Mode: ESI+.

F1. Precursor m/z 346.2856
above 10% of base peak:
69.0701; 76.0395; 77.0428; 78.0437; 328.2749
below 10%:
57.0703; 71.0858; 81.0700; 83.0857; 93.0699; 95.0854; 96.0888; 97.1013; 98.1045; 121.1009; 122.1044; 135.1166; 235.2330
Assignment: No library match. No formula scored well. Losses from the precursor: H2O to 328.2749. Small ions: 135.1166 C10H15+, 121.1009 C9H13+, 97.1013 C7H13+, 95.0854 C7H11+, 83.0857 C6H11+, 81.0700 C6H9+, 76.0395 C2H6NO2+, 71.0858 C5H11+, 69.0701 C5H9+, 57.0703 C4H9+. It comes off at 6.8 min.

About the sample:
Source given for the study: environmental samples
Mass spectrometer: Q Exactive
This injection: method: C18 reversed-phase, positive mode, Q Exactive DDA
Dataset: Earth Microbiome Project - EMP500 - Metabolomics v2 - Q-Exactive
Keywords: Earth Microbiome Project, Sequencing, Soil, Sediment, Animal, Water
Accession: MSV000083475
